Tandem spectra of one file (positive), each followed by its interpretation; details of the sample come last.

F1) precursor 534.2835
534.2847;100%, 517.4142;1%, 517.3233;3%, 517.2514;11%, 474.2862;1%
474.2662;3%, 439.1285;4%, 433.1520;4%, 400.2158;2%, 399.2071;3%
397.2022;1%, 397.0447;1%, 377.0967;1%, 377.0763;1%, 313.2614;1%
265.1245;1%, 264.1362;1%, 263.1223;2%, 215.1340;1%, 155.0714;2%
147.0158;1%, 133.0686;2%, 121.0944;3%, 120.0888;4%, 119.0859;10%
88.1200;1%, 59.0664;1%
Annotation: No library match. Formula: undetermined. Fragments with one fitting formula: 155.0714 C8H11O3+, 119.0859 C9H11+. It comes off at 3.0 min.

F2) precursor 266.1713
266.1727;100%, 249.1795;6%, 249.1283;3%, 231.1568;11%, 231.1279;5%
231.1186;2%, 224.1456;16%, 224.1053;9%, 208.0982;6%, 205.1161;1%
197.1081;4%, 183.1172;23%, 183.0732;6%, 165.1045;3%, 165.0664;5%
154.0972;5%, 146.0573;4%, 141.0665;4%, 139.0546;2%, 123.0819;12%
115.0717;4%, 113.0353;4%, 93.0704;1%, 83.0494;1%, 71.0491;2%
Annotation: Ion formula probably C13H25NNaO3+. This ion alone may not settle the call. It comes off at 3.1 min.

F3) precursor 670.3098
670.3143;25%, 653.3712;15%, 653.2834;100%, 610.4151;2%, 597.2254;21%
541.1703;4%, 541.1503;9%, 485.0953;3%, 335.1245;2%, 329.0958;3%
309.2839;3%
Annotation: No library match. Formula: undetermined. Mass differences fit NH3 to 653.2834. It comes off at 3.8 min.

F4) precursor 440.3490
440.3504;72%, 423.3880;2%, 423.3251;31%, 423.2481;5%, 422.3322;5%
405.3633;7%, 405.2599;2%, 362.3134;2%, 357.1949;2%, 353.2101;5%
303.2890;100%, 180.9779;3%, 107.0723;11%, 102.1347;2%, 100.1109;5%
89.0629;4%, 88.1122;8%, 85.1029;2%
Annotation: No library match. Ranked ion formulas (unconfirmed): C24H46N3O4+ (46% of fragment height). If right, neutral C24H45N3O4, [M+H]+. If C24H46N3O4+: fragment formulas: 423.3251 C24H43N2O4+, 303.2890 C18H39O3+, 88.1122 C5H14N+. It comes off at 4.0 min.

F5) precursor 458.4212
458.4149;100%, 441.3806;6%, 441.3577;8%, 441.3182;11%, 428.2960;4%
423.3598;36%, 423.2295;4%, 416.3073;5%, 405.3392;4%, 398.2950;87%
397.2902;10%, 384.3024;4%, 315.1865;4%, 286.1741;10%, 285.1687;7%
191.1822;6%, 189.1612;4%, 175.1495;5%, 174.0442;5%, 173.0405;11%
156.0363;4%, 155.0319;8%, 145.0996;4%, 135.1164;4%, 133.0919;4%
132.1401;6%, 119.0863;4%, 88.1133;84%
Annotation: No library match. Formula: undetermined. Fragments with one fitting formula: 135.1164 C10H15+, 119.0863 C9H11+. It comes off at 4.2 min.

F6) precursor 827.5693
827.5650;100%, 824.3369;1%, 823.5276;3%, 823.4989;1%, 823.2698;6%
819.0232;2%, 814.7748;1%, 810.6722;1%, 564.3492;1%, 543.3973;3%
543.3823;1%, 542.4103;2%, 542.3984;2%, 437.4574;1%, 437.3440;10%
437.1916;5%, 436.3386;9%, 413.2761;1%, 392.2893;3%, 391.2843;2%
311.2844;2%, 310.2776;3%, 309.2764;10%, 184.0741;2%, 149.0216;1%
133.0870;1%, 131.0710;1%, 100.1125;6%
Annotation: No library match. Formula: undetermined. Fragments with one fitting formula: 133.0870 C6H13O3+, 131.0710 C6H11O3+, 100.1125 C6H14N+. It comes off at 4.3 min.

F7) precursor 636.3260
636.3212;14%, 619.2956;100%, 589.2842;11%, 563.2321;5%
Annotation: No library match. Ranked ion formulas (unconfirmed): C29H50NO14+ (93% of fragment height). It comes off at 4.3 min.

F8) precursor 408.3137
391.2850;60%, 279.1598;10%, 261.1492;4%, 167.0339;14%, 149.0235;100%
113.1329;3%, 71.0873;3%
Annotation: Likely formula C24H38O4 ([M+NH4]+, ion C24H42NO4+). Likely class: Benzene and substituted derivatives. It comes off at 5.1 min.
Candidates for C24H38O4 [M+NH4]+, with the chance of each: Bis(2-ethylhexyl) terephthalate, CCCCC(CC)COC(=O)c1ccc(C(=O)OCC(CC)CCCC)cc1 (0.30); bis(2-ethylhexyl) benzene-1,3-dicarboxylate, CCCCC(CC)COC(=O)c1cccc(C(=O)OCC(CC)CCCC)c1 (0.09); dioctyl benzene-1,4-dicarboxylate, CCCCCCCCOC(=O)c1ccc(C(=O)OCCCCCCCC)cc1 (0.06); bis(6-methylheptyl) benzene-1,3-dicarboxylate, CC(C)CCCCCOC(=O)c1cccc(C(=O)OCCCCCC(C)C)c1 (0.04); dioctyl benzene-1,3-dicarboxylate, CCCCCCCCOC(=O)c1cccc(C(=O)OCCCCCCCC)c1 (0.04); other (0.47)
Assigned peaks: 391.2850 = C24H39O4+ loss of NH3; 279.1598 = C16H23O4+; 167.0339 = C8H7O4+; 149.0235 = C8H5O3+

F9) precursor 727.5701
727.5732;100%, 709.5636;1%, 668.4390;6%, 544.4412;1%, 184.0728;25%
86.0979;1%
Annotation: Likely formula C41H79N2O6P ([M+H]+, ion C41H80N2O6P+). It comes off at 5.5 min.
Assigned peaks: 727.5732 = C41H80N2O6P+ (precursor); 709.5636 = C41H78N2O5P+ loss of H2O; 184.0728 = C5H15NO4P+

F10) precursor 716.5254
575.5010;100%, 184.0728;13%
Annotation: The ion is C39H75NO8P+. Likely class: Glycerophospholipids. This scan alone may not settle the call. It comes off at 6.4 min.
Assigned peaks: 575.5010 = C37H67O4+; 184.0728 = C5H15NO4P+

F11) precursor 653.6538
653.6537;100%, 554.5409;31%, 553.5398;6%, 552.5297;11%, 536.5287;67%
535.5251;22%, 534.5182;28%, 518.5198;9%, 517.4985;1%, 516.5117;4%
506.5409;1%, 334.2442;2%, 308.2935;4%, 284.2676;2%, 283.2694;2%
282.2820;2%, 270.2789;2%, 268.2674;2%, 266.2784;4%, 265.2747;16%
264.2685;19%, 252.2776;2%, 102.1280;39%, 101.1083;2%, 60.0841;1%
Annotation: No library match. Ranked ion formulas (unconfirmed): C41H85N2O3+ (46% of fragment height). Fragments with one fitting formula: 102.1280 C6H16N+. It comes off at 7.2 min.

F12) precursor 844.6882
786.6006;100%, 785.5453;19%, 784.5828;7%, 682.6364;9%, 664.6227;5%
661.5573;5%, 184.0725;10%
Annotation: The ion is C48H94NO10+. This scan alone may not settle the call. It comes off at 7.6 min.

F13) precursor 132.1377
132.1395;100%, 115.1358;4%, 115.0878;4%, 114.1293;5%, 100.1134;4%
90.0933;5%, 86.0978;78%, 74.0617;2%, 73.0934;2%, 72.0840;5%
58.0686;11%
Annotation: The ion is C7H18NO+. This scan alone may not settle the call. It comes off at 7.9 min.

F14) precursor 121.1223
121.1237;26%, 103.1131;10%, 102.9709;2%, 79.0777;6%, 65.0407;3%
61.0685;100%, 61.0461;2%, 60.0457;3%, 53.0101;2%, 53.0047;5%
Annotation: Ion formula probably C6H17O2+. Some main peaks are unassigned, so the spectrum may be mixed. It comes off at 8.1 min.

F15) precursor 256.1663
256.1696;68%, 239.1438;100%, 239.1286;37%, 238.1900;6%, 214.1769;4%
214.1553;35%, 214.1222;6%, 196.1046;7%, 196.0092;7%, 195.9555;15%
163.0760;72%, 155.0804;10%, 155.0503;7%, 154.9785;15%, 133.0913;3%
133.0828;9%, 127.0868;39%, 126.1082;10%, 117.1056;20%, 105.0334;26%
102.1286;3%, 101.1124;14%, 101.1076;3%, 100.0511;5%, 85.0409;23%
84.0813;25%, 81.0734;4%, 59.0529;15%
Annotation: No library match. Formula: undetermined. Mass differences fit C2H2O to 214.1553. Fragments with one fitting formula: 84.0813 C5H10N+. It comes off at 8.2 min.

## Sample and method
Organism: Rattus norvegicus
Sex: Male
Material: plasma
Time: 4 week of age
Strain: low capacity runner (LCR)
Treatment: untrained control
Method: RP LC-QTOF
Study: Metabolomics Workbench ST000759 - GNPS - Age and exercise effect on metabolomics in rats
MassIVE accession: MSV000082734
